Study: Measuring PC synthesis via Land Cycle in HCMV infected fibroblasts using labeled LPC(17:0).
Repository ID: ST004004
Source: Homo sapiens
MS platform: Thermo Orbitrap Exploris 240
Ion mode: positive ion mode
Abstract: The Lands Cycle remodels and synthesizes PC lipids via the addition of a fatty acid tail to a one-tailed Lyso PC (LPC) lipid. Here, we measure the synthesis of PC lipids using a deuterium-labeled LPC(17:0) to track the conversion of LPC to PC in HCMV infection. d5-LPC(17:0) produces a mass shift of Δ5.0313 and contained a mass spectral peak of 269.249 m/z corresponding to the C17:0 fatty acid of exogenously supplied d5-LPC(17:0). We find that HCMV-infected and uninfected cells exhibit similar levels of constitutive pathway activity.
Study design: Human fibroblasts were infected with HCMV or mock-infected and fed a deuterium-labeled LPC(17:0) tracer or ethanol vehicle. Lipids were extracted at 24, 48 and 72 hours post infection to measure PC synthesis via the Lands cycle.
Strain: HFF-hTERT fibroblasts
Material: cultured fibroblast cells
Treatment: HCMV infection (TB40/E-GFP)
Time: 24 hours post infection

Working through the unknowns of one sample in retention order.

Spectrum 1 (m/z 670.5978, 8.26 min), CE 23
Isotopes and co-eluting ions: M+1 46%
[94.001,77],[102.128,999] "C6H16N+",[241.762,67],[262.253,79] "C18H32N+",[518.871,96],[566.045,81]
Interpretation: Best ion formula, uncertain: C40H80NO6+.

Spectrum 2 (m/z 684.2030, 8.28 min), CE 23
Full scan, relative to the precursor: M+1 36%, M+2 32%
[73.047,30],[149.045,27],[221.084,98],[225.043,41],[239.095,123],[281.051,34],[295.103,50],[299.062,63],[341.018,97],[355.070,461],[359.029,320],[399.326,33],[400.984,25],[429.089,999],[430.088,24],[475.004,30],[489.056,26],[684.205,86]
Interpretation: Reads as siloxane background ion.

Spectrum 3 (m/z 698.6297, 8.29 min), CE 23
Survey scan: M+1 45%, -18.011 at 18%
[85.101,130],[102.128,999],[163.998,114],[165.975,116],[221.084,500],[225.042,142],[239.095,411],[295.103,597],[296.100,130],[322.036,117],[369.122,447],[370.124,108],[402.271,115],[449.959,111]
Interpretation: Best ion formula, uncertain: C42H84NO6+. A better scan would help confirm this.

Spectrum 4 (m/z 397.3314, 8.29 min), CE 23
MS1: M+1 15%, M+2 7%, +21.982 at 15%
[57.070,70] "C4H9+",[58.929,6],[67.054,9] "C5H7+",[71.085,19] "C5H11+",[75.944,6],[81.070,92] "C6H9+",[83.085,8] "C6H11+",[85.101,8] "C6H13+",[95.086,34] "C7H11+",[99.080,22] "C6H11O+",[109.101,11] "C8H13+",[127.112,124] "C8H15O+",[134.117,10],[137.132,14] "C10H17+",[145.122,6] "C8H17O2+",[151.175,6],[155.143,95] "C10H19O+",[173.153,7] "C10H21O2+",[216.813,6],[225.185,8] "C14H25O2+",[386.026,5],[397.331,999] "precursor"
Interpretation: Composition C24H45O4+; not identified further.
Ranked candidates for C24H46O5 [M+H-H2O]+: 18% [2-(hydroxymethyl)-2-(octanoyloxymethyl)butyl] decanoate, CCCCCCCCCC(=O)OCC(CC)(CO)COC(=O)CCCCCCC | 82% none of these

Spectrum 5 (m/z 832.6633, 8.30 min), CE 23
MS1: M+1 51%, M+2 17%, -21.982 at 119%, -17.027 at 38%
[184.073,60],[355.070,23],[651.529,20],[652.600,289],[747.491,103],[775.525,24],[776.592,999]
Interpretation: Composition C48H91NNaO8+; not identified further. Another ion of the same compound would help confirm this. Much of the strong signal is not assigned to this ion.

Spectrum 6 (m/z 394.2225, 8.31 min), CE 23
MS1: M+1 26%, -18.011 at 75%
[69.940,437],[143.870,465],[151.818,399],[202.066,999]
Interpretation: Best ion formula, uncertain: C21H32NO6+.

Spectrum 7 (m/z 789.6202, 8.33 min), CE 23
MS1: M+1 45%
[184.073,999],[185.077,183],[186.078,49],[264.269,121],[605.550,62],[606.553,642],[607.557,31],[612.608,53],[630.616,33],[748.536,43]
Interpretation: Probably PC 36:1, C44H86NO8P, as [M+H]+. What was isolated is the M+1 isotope of that ion.

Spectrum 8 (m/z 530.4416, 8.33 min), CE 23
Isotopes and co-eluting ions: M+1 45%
[128.870,165],[155.081,165],[177.166,180],[266.175,728] "C15H24NO3+",[272.205,185],[292.308,192],[308.757,160],[321.222,181],[369.300,999] "C22H41O4+"
Interpretation: Best ion formula, uncertain: C30H60NO6+.

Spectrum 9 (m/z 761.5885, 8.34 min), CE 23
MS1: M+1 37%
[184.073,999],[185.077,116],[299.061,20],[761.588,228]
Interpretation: Probably PC 34:1, C42H82NO8P, as [M+H]+. What was isolated is the M+1 isotope of that ion.

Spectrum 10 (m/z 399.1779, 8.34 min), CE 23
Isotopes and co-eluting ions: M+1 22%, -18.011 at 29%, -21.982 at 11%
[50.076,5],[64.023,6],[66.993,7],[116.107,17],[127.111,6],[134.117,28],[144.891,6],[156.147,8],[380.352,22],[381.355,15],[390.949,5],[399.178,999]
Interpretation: Best ion formula, uncertain: C21H28NaO6+. Another ion of the same compound would help confirm this.

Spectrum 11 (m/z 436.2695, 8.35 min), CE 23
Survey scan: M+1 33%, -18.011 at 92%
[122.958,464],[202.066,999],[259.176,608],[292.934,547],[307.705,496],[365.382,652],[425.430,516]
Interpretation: Best ion formula, uncertain: C24H38NO6+. Much of the strong signal is not assigned to this ion.

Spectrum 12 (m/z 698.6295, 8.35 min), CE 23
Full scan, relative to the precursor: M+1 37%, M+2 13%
[85.101,77] "C6H13+",[102.093,63],[102.128,999] "C6H16N+",[103.131,130],[221.084,126],[295.104,137],[316.694,52],[369.122,94],[681.575,66]
Interpretation: Best ion formula, uncertain: C42H84NO6+. A better scan would help confirm this.

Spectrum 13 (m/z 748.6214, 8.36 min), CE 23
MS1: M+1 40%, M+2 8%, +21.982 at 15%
[184.073,999] "C5H15NO4P+",[185.077,23],[748.622,200] "precursor"
Interpretation: Ion C42H87NO7P+, likely [M+H]+ of C42H86NO7P; structure open.

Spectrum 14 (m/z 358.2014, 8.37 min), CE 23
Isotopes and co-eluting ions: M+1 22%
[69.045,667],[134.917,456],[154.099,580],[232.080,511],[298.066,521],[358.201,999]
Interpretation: Best ion formula, uncertain: C21H28NO4+. A better scan would help confirm this.

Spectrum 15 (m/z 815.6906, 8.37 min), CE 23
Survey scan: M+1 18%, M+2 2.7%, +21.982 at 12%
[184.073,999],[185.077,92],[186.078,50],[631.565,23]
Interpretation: Probably SM 42:2;O2, C47H93N2O6P, as [M+H]+. What was isolated is the M+2 isotope of that ion.

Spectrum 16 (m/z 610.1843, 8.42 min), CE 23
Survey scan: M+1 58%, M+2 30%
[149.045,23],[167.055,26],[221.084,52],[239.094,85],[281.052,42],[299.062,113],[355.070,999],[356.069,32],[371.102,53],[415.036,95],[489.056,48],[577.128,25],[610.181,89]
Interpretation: Reads as siloxane background ion.

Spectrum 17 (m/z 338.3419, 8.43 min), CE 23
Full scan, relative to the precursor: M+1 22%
[53.012,11],[58.022,14],[77.984,15],[97.101,34] "C7H13+",[111.117,15] "C8H15+",[114.091,15] "C6H12NO+",[142.122,18] "C8H16NO+",[149.132,15] "C11H17+",[163.148,20] "C12H19+",[180.982,11],[268.263,19] "C17H34NO+ (C5H10 lost)",[303.305,59] "C22H39+ (H2O + NH3 lost)",[321.315,121] "C22H41O+ (NH3 lost)",[338.342,999] "precursor"
Interpretation: Probably FA 22:1 amide, C22H43NO, as [M+H]+.

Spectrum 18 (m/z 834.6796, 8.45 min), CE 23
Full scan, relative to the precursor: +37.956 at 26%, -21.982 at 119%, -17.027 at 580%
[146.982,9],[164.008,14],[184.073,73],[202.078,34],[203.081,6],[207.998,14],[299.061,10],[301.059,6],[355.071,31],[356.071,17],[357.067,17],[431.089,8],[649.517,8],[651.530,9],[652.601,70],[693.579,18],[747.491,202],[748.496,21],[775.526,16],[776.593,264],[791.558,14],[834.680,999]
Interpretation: Best ion formula, uncertain: C48H93NNaO8+. A better scan would help confirm this.

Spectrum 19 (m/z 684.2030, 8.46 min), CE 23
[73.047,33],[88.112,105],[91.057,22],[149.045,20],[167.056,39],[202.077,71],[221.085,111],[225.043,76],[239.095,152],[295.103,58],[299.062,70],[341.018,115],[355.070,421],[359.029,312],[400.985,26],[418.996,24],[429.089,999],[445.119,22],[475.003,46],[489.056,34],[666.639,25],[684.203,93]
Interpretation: Reads as siloxane background ion. The spectrum may be mixed.

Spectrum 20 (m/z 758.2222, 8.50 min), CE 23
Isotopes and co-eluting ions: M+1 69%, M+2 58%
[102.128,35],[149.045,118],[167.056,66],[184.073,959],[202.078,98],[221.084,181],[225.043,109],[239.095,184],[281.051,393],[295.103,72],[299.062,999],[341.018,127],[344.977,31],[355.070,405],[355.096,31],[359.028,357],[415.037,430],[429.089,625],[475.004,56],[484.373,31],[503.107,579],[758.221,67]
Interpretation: Not annotated.

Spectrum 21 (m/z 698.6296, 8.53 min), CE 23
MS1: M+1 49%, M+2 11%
[85.101,61] "C6H13+",[102.128,999] "C6H16N+",[202.078,226],[221.084,88],[225.043,56],[239.095,174],[239.159,39],[295.103,105],[299.062,46],[369.122,172],[371.404,41],[425.326,68],[474.331,44],[501.290,41],[524.477,48],[566.316,44],[666.686,36]
Interpretation: Best ion formula, uncertain: C42H84NO6+. A better scan would help confirm this.

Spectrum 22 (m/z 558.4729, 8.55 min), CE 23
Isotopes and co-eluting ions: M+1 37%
[139.940,78],[174.891,88],[202.078,372],[369.299,482] "C22H41O4+",[384.989,85],[397.331,999] "C24H45O4+",[534.347,91]
Interpretation: Ion C32H64NO6+, likely [M+NH4]+ of C32H60O6; structure open.
Ranked candidates for C32H60O6 [M+NH4]+: 8% 2,2-bis(octanoyloxymethyl)butyl decanoate, CCCCCCCCCC(=O)OCC(CC)(COC(=O)CCCCCCC)COC(=O)CCCCCCC | 92% none of these
